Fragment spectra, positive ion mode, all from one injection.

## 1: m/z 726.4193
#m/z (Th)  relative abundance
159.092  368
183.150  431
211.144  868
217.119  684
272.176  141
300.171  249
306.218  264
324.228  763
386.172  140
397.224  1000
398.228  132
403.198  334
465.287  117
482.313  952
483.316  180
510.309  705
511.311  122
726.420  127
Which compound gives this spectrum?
Ion formula probably C37H56N7O8+. Observed at 233 s.
Peak formulas, by exact mass: m/z 159.092 C10H11N2+; m/z 183.150 C10H19N2O+; m/z 211.144 C11H19N2O2+; m/z 272.176 C16H22N3O+; m/z 300.171 C17H22N3O2+; m/z 306.218 C17H28N3O2+; m/z 324.228 C17H30N3O3+; m/z 403.198 C20H27N4O5+; m/z 726.420 C37H56N7O8+ (precursor)

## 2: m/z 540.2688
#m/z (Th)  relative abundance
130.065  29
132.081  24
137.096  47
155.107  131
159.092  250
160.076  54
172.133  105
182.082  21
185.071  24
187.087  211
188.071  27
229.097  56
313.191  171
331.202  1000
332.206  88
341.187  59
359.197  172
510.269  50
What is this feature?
Fragments with one fitting formula: 172.133 C9H18NO2+, 159.092 C10H11N2+, 155.107 C9H15O2+. Possible markers: 159.092 (tryptophan immonium). No confident formula. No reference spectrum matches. Observed at 248 s.

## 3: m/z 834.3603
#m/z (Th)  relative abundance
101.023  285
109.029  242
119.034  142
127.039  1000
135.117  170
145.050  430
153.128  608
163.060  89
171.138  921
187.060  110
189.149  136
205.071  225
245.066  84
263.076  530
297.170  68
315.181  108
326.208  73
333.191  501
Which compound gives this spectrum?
Fragments with one fitting formula: 171.138 C10H19O2+, 153.128 C10H17O+, 135.117 C10H15+, 127.039 C6H7O3+, 109.029 C6H5O2+, 101.023 C4H5O3+. No confident formula. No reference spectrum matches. Observed at 249 s.

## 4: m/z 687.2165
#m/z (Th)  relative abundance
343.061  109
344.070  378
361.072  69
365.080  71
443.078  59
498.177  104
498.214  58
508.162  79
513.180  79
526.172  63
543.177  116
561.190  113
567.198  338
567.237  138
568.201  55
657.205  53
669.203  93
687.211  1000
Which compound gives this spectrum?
Precursor loses CH2O to 657.205. Ranked ion formulas (unconfirmed): C34H36N2NaO12+ (100% of fragment height). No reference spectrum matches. Observed at 252 s.

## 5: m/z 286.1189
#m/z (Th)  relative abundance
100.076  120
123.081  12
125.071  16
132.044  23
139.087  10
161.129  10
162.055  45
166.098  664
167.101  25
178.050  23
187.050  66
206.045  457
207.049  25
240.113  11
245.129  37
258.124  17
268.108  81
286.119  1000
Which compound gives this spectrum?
Precursor loses H2O to 268.108. Fragments with one fitting formula: 100.076 C5H10NO+. No confident formula. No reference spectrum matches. Observed at 239 s.

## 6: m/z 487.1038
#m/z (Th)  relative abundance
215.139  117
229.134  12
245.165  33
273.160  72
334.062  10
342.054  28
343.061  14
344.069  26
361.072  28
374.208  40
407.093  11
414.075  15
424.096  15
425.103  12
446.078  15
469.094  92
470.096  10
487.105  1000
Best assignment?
Precursor loses H2O to 469.094. No confident formula. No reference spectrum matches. Observed at 247 s.

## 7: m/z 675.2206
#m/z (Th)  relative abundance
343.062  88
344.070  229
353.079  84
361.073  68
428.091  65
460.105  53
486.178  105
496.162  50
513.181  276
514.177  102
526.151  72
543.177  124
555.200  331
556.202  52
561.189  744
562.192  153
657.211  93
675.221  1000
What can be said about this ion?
Precursor loses H2O to 657.211, C5H8O4 to 543.177. No confident formula. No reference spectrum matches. Observed at 232 s.

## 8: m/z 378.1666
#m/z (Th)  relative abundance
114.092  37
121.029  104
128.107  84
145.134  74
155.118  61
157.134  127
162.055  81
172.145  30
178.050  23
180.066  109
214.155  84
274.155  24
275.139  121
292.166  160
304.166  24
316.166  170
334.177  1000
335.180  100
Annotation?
Ion formula probably C18H24N3O6+. Observed at 242 s.
Peak formulas, by exact mass: m/z 121.029 C7H5O2+; m/z 128.107 C7H14NO+; m/z 145.134 C7H17N2O+; m/z 155.118 C8H15N2O+; m/z 157.134 C8H17N2O+; m/z 162.055 C9H8NO2+; m/z 180.066 C9H10NO3+; m/z 214.155 C10H20N3O2+; m/z 275.139 C15H19N2O3+; m/z 292.166 C15H22N3O3+; m/z 316.166 C17H22N3O3+; m/z 334.177 C17H24N3O4+

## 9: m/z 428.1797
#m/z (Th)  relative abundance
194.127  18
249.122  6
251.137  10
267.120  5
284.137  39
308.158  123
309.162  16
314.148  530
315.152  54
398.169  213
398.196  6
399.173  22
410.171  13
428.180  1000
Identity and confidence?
C20H27N3NaO6+; most likely C20H27N3O6 as [M+Na]+. No structure assigned. Another ion of the same compound would help confirm this. Observed at 252 s.
Peak formulas, by exact mass: m/z 284.137 C14H19N3NaO2+; m/z 308.158 C13H23N3NaO4+; m/z 314.148 C15H21N3NaO3+; m/z 398.169 C19H25N3NaO5+; m/z 428.180 C20H27N3NaO6+ (precursor)

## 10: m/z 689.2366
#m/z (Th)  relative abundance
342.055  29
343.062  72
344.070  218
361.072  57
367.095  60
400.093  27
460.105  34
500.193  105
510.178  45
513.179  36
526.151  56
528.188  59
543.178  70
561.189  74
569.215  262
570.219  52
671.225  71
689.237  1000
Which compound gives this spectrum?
Precursor loses H2O to 671.225, C6H10O4 to 543.178. No confident formula. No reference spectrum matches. Observed at 238 s.

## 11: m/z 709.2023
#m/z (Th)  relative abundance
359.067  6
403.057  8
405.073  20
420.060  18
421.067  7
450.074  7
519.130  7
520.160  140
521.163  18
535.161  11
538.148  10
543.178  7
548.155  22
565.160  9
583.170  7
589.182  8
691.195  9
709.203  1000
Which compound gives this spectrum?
Ranked ion formulas (unconfirmed): C38H33N2O12+ (100% of fragment height). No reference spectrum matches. Observed at 245 s.

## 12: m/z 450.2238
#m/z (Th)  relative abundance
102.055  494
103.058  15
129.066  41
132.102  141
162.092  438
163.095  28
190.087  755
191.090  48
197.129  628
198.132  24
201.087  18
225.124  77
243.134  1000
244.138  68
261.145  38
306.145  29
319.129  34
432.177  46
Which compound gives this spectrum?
C22H32N3O7+; most likely C22H31N3O7 as [M+H]+. No structure assigned. Observed at 241 s.
Structure candidates for C22H31N3O7 [M+H]+, most likely first: CC(=O)NC(Cc1ccccc1)C(=O)NC(CC(C)C)C(=O)NC(CCC(=O)O)C(=O)O: 0.19; CCC(C)C(NC(=O)C(CCC(=O)O)NC(=O)C(Cc1ccccc1)NC(C)=O)C(=O)O (in silico): 0.05; CC(=O)NC(Cc1ccccc1)C(=O)NC(CCC(=O)O)C(=O)NC(CC(C)C)C(=O)O (in silico): 0.03; other: 0.73
Peak formulas, by exact mass: m/z 102.055 C4H8NO2+; m/z 129.066 C5H9N2O2+; m/z 132.102 C6H14NO2+; m/z 162.092 C10H12NO+; m/z 190.087 C11H12NO2+; m/z 197.129 C10H17N2O2+; m/z 225.124 C11H17N2O3+; m/z 243.134 C11H19N2O4+

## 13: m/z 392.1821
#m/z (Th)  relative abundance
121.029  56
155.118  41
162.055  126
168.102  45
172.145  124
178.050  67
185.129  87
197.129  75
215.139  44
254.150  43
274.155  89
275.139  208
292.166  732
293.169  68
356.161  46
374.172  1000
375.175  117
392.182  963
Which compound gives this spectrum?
C19H26N3O6+; most likely C19H25N3O6 as [M+H]+. No structure assigned. Observed at 245 s.
Peak formulas, by exact mass: m/z 121.029 C7H5O2+; m/z 155.118 C8H15N2O+; m/z 162.055 C9H8NO2+; m/z 168.102 C9H14NO2+; m/z 172.145 C8H18N3O+; m/z 178.050 C9H8NO3+; m/z 185.129 C9H17N2O2+; m/z 197.129 C10H17N2O2+; m/z 215.139 C10H19N2O3+; m/z 254.150 C12H20N3O3+; m/z 274.155 C15H20N3O2+; m/z 275.139 C15H19N2O3+; m/z 292.166 C15H22N3O3+; m/z 356.161 C19H22N3O4+; m/z 374.172 C19H24N3O5+; m/z 392.182 C19H26N3O6+ (precursor)

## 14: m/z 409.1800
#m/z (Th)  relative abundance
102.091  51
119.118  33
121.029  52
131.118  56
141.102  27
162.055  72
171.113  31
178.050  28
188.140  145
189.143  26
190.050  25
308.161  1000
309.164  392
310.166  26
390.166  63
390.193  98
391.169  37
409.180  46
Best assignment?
Fragments with one fitting formula: 131.118 C6H15N2O+, 102.091 C5H12NO+. No confident formula. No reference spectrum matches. Observed at 251 s.

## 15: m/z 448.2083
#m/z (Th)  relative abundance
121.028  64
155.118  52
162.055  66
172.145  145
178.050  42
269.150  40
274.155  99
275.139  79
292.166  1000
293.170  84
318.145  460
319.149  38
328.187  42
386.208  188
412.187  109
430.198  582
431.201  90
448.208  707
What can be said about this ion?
Precursor loses H2O to 430.198, 2 H2O to 412.187. Ranked ion formulas (unconfirmed): C22H30N3O7+ (96% of fragment height). If right, neutral C22H29N3O7, [M+H]+. Under C22H30N3O7+: peaks explained: 430.198 C22H28N3O6+, 412.187 C22H26N3O5+, 386.208 C21H28N3O4+, 328.187 C15H26N3O5+, 318.145 C16H20N3O4+, 292.166 C15H22N3O3+, 275.139 C15H19N2O3+, 274.155 C15H20N3O2+, 178.050 C9H8NO3+, 172.145 C8H18N3O+, 162.055 C9H8NO2+, 155.118 C8H15N2O+, 121.028 C7H5O2+. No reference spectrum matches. Observed at 252 s.

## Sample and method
Organism: Streptomyces sp.
Instrument: Q Exactive
Study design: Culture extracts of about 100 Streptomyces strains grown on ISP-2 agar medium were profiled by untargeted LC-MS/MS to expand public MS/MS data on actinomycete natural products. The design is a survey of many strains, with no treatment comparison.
Medium: ISP-2 agar
Time: 14 days
Extract: methanol
Material: culture extract
Method: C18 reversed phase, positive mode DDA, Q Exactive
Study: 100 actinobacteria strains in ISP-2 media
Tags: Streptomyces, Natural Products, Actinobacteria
